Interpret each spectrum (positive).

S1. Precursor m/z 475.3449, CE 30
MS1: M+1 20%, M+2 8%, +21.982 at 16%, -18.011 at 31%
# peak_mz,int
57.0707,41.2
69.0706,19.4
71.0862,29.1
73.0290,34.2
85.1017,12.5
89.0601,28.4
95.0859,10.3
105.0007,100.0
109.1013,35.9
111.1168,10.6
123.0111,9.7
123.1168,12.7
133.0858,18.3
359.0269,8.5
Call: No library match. Formula: undetermined. By mass alone: 133.0858 C6H13O3+, 111.1168 C8H15+, 109.1013 C8H13+, 95.0859 C7H11+, 89.0601 C4H9O2+, 85.1017 C6H13+, 73.0290 C3H5O2+, 71.0862 C5H11+, 69.0706 C5H9+. RT = 883 s

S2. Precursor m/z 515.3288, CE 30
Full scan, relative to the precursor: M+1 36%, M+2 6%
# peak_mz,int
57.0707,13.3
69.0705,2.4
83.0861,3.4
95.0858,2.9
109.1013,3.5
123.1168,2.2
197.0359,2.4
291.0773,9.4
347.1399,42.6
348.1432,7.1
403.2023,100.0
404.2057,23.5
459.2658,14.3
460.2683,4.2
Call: C31H48O4P+; most likely C31H47O4P as [M+H]+. No structure assigned. RT = 884 s

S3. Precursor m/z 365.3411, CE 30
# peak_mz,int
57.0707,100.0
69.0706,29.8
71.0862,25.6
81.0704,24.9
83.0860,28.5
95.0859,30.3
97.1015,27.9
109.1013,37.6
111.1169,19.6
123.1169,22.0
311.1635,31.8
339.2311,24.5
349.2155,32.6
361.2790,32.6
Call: C24H45O2+; most likely C24H44O2 as [M+H]+. No structure assigned. Confidence 0.78. The spectrum may be mixed. RT = 876 s.
Peak assignments: 111.1169: C8H15+; 109.1013: C8H13+; 97.1015: C7H13+; 95.0859: C7H11+; 83.0860: C6H11+; 81.0704: C6H9+; 71.0862: C5H11+; 69.0706: C5H9+; 57.0707: C4H9+

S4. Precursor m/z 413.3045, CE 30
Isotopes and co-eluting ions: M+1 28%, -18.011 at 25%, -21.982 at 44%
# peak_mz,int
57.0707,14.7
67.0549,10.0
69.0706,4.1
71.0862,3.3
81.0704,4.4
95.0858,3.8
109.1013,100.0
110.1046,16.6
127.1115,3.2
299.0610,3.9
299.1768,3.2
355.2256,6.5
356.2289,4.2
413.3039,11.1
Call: Ion formula probably C27H41O3+. A better scan would help confirm this. Confidence 0.82. RT = 883 s.
Peak assignments: 413.3039: precursor; 109.1013: C8H13+; 81.0704: C6H9+; 69.0706: C5H9+; 67.0549: C5H7+; 57.0707: C4H9+

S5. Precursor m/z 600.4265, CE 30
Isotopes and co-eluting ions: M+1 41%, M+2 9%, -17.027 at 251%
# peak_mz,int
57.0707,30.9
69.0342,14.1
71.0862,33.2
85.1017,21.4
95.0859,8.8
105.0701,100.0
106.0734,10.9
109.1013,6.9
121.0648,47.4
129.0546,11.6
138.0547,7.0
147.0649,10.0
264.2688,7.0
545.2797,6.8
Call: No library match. Tentative formulas, best first: C36H58NO6+ (81% of fragment height). Under C36H58NO6+: fragment formulas: 264.2688 C18H34N+, 147.0649 C6H11O4+, 129.0546 C6H9O3+, 121.0648 C8H9O+, 109.1013 C8H13+, 105.0701 C8H9+, 95.0859 C7H11+, 85.1017 C6H13+, 71.0862 C5H11+, 69.0342 C4H5O+, 57.0707 C4H9+. RT = 873 s

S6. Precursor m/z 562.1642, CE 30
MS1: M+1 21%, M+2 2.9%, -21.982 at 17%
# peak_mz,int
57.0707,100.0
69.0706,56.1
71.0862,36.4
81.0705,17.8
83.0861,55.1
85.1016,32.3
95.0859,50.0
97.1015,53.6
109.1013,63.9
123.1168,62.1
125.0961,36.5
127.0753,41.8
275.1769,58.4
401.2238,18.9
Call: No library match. Formula: undetermined. By mass alone: 127.0753 C7H11O2+, 125.0961 C8H13O+, 109.1013 C8H13+, 97.1015 C7H13+, 95.0859 C7H11+, 85.1016 C6H13+, 83.0861 C6H11+, 81.0705 C6H9+, 71.0862 C5H11+, 69.0706 C5H9+. RT = 880 s

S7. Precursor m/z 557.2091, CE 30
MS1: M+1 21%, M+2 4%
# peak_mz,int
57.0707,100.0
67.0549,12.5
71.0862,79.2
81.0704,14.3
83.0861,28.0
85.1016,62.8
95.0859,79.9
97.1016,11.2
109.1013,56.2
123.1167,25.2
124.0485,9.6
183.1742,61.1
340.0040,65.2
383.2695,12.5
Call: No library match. Formula: undetermined. By mass alone: 109.1013 C8H13+, 97.1016 C7H13+, 95.0859 C7H11+, 85.1016 C6H13+, 83.0861 C6H11+, 81.0704 C6H9+, 71.0862 C5H11+, 67.0549 C5H7+. RT = 881 s

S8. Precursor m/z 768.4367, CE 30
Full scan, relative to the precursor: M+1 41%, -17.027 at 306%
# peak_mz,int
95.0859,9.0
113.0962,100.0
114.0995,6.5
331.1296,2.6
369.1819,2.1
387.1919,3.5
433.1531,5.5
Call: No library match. Formula: undetermined. By mass alone: 113.0962 C7H13O+, 95.0859 C7H11+. RT = 881 s

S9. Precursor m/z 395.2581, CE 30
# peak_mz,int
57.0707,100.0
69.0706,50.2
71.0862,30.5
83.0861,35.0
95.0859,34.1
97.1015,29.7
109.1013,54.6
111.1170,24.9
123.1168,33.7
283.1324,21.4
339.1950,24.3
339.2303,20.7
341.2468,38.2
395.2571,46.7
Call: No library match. Formula: undetermined. By mass alone: 111.1170 C8H15+, 109.1013 C8H13+, 97.1015 C7H13+, 95.0859 C7H11+, 83.0861 C6H11+, 71.0862 C5H11+, 69.0706 C5H9+. The spectrum may be mixed. RT = 873 s

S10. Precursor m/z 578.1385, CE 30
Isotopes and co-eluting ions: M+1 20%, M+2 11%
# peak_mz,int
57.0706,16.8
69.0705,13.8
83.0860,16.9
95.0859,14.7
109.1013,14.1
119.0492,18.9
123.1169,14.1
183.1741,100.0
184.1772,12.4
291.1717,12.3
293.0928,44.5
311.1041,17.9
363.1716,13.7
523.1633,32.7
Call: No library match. Formula: undetermined. By mass alone: 109.1013 C8H13+, 95.0859 C7H11+, 83.0860 C6H11+, 69.0705 C5H9+. RT = 881 s

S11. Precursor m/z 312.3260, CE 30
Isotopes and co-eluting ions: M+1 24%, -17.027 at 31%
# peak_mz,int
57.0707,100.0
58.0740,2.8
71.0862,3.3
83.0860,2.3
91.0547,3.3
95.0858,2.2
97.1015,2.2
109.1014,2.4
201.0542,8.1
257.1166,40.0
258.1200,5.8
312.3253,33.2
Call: Ion formula probably C20H42NO+. Confidence 0.82. RT = 875 s.
Peak assignments: 312.3253: precursor; 57.0707: C4H9+

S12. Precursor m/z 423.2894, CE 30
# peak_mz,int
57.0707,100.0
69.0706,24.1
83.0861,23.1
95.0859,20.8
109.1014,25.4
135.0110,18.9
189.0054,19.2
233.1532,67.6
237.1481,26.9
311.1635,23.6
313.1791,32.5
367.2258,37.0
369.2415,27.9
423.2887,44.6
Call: Ion formula probably C28H39O3+. Confidence 0.77. The spectrum may be mixed. RT = 873 s.
Peak assignments: 423.2887: precursor; 237.1481: C14H21O3+; 233.1532: C15H21O2+; 109.1014: C8H13+; 95.0859: C7H11+; 83.0861: C6H11+; 69.0706: C5H9+; 57.0707: C4H9+

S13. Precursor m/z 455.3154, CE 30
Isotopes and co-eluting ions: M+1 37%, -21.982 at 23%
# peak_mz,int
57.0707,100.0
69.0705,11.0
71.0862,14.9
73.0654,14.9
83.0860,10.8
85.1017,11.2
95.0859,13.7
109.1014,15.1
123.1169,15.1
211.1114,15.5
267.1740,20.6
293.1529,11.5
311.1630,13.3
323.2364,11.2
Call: Ion formula probably C29H43O4+. Confidence 0.59. RT = 874 s.
Peak assignments: 323.2364: C23H31O+; 267.1740: C19H23O+; 211.1114: C15H15O+; 109.1014: C8H13+; 95.0859: C7H11+; 85.1017: C6H13+; 83.0860: C6H11+; 73.0654: C4H9O+; 71.0862: C5H11+; 69.0705: C5H9+; 57.0707: C4H9+

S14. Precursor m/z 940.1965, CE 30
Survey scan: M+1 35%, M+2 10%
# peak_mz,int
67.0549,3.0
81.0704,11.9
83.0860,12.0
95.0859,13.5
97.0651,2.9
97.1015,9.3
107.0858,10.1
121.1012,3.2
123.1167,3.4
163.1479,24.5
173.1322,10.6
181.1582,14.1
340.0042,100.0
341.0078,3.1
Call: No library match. Formula: undetermined. By mass alone: 173.1322 C13H17+, 163.1479 C12H19+, 107.0858 C8H11+, 97.1015 C7H13+, 95.0859 C7H11+, 83.0860 C6H11+, 81.0704 C6H9+. RT = 878 s

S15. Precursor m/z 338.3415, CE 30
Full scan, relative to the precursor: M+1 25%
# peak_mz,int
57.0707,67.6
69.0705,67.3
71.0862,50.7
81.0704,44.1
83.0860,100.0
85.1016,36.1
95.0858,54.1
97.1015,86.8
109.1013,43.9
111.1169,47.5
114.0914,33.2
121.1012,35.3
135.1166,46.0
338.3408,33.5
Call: C22H44NO+; most likely C22H43NO as [M+H]+. No structure assigned. Class: Fatty Acyls. Confidence 0.95. RT = 882 s.
Peak assignments: 338.3408: precursor; 135.1166: C10H15+; 121.1012: C9H13+; 114.0914: C6H12NO+; 111.1169: C8H15+; 109.1013: C8H13+; 97.1015: C7H13+; 95.0858: C7H11+; 85.1016: C6H13+; 83.0860: C6H11+; 81.0704: C6H9+; 71.0862: C5H11+; 69.0705: C5H9+; 57.0707: C4H9+

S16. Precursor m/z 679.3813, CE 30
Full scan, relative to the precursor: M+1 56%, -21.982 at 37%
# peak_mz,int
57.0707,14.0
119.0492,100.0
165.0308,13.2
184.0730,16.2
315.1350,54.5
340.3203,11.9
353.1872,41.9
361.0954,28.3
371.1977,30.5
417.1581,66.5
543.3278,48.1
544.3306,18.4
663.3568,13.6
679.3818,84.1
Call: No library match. Formula: undetermined. RT = 877 s

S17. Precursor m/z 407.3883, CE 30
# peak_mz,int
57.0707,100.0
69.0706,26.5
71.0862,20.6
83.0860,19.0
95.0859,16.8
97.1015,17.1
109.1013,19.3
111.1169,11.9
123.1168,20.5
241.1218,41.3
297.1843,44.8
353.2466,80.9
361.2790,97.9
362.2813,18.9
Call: Ion formula probably C27H51O2+. The call may need more than this one scan. Much of the strong signal is not assigned to this ion. The spectrum may be mixed. RT = 876 s

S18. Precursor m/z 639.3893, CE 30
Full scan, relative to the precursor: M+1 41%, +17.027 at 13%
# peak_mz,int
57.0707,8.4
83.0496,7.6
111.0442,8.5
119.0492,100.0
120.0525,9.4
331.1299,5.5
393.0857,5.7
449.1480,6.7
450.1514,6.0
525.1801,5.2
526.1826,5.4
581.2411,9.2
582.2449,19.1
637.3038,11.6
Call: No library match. Formula: undetermined. By mass alone: 111.0442 C6H7O2+, 83.0496 C5H7O+. RT = 874 s

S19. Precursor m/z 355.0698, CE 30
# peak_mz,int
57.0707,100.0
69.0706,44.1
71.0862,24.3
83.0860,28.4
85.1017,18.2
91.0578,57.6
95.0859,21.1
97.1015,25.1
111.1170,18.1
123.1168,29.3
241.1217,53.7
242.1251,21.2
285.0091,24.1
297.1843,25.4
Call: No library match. Formula: undetermined. By mass alone: 111.1170 C8H15+, 97.1015 C7H13+, 95.0859 C7H11+, 85.1017 C6H13+, 83.0860 C6H11+, 71.0862 C5H11+, 69.0706 C5H9+. The spectrum may be mixed. RT = 873 s

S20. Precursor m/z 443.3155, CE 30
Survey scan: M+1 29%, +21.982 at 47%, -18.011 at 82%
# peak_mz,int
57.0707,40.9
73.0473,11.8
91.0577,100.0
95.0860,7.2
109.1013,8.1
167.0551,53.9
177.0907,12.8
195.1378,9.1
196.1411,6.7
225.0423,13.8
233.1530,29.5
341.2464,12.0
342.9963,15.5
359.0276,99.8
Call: Ion formula probably C28H43O4+. Much of the strong signal is not assigned to this ion. RT = 884 s

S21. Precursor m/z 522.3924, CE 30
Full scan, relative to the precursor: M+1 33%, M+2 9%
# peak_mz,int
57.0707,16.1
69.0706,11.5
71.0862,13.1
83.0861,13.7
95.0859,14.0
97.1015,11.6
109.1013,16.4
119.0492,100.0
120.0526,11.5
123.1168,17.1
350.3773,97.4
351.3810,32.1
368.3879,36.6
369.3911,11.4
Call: Ion formula probably C27H57NO6P+. Class: Glycerophospholipids. Confidence 0.75. RT = 874 s.
Peak assignments: 119.0492: C8H7O+; 109.1013: C8H13+; 97.1015: C7H13+; 95.0859: C7H11+; 83.0861: C6H11+; 71.0862: C5H11+; 69.0706: C5H9+; 57.0707: C4H9+

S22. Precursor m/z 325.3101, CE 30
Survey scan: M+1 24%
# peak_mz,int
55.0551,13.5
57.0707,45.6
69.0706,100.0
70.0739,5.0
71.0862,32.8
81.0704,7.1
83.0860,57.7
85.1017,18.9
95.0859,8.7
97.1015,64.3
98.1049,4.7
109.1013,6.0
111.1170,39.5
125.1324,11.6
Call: Probably FA 21:1, C21H40O2, as [M+H]+. Confidence 0.77. RT = 874 s.
Peak assignments: 125.1324: C9H17+; 111.1170: C8H15+; 109.1013: C8H13+; 97.1015: C7H13+; 95.0859: C7H11+; 85.1017: C6H13+; 83.0860: C6H11+; 81.0704: C6H9+; 71.0862: C5H11+; 69.0706: C5H9+; 57.0707: C4H9+; 55.0551: C4H7+

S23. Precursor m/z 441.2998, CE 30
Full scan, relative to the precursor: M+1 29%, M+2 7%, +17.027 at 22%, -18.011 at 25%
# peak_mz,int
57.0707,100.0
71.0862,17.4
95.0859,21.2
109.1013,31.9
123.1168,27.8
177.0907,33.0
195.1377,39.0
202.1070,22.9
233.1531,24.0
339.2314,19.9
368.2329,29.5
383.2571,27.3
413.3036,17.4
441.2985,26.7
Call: Ion formula probably C28H41O4+. Confidence 0.76. RT = 878 s.
Peak assignments: 441.2985: precursor; 339.2314: C23H31O2+; 233.1531: C15H21O2+; 195.1377: C12H19O2+; 177.0907: C11H13O2+; 109.1013: C8H13+; 95.0859: C7H11+; 71.0862: C5H11+; 57.0707: C4H9+

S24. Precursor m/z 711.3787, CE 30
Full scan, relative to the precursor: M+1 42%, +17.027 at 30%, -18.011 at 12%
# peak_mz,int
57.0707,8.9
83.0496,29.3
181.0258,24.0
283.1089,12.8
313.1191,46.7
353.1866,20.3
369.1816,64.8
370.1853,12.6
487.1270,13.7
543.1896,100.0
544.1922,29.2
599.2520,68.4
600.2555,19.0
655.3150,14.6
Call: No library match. Formula: undetermined. By mass alone: 83.0496 C5H7O+. RT = 878 s

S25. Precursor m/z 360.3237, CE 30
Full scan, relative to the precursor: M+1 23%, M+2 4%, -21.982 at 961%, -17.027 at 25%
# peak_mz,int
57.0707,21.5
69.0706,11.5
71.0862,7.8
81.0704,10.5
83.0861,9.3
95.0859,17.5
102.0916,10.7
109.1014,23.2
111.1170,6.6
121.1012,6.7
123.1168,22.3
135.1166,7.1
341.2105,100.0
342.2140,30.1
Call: Composition C22H43NNaO+; not identified further. This ion alone may not settle the call. Much of the strong signal is not assigned to this ion. RT = 873 s

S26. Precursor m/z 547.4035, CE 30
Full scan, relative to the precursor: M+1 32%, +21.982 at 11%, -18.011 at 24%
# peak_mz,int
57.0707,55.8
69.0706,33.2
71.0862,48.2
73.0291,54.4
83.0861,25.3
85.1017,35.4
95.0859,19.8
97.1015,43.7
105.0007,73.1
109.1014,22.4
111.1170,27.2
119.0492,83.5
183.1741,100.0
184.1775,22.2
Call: C30H59O6S+; most likely C30H58O6S as [M+H]+. No structure assigned. Confidence 0.71. RT = 874 s.
Peak assignments: 183.1741: C12H23O+; 119.0492: C8H7O+; 111.1170: C8H15+; 109.1014: C8H13+; 105.0007: C3H5O2S+; 97.1015: C7H13+; 95.0859: C7H11+; 85.1017: C6H13+; 83.0861: C6H11+; 73.0291: C3H5O2+; 71.0862: C5H11+; 69.0706: C5H9+; 57.0707: C4H9+
Structure candidates for C30H58O6S [M+H]+, most likely first: CCCCCCCCCCC(O)COC(=O)CCSCCC(=O)OCC(O)CCCCCCCCCC (in silico): 0.08; O=C(CCSCCC(=O)OCCCCCCCCCCCCO)OCCCCCCCCCCCCO (in silico): 0.03; none of these: 0.89

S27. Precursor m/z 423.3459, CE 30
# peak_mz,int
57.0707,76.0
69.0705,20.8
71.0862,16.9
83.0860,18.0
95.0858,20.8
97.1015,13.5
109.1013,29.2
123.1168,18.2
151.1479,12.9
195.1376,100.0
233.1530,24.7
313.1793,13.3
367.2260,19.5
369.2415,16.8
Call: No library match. Formula: undetermined. By mass alone: 151.1479 C11H19+, 109.1013 C8H13+, 97.1015 C7H13+, 95.0858 C7H11+, 83.0860 C6H11+, 71.0862 C5H11+, 69.0705 C5H9+. The spectrum may be mixed. RT = 879 s

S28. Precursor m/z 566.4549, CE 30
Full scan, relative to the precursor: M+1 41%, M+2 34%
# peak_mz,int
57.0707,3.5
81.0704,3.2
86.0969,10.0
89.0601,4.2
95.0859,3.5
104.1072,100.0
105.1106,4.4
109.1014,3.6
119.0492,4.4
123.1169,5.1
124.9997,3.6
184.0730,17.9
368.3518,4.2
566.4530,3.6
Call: C30H65NO6P+; most likely C30H64NO6P as [M+H]+. No structure assigned. Class: Glycerophospholipids. Confidence 0.89. RT = 875 s.
Peak assignments: 566.4530: precursor; 368.3518: C23H46NO2+; 184.0730: C5H15NO4P+; 119.0492: C8H7O+; 104.1072: C5H14NO+; 86.0969: C5H12N+

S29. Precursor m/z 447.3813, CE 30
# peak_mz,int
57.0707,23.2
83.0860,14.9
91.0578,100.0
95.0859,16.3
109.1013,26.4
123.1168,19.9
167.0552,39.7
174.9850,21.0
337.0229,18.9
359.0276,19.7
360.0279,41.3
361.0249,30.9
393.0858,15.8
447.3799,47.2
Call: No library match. Formula: undetermined. By mass alone: 109.1013 C8H13+, 95.0859 C7H11+, 83.0860 C6H11+. The spectrum may be mixed. RT = 873 s

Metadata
Species: Cricetulus griseus
MS platform: Thermo Q Exactive Orbitrap
Run details: extract: acidified chloroform/methanol (1:2); material: Golgi membrane from CHO cells; chromatography: Reversed phase; ACQUITY BEH C8 column (2.1 × 100 mm, 1.7 µm); Golgi membrane sample
Project: Analysis of short chain phosphatidylcholine (PC) on the Golgi membrane
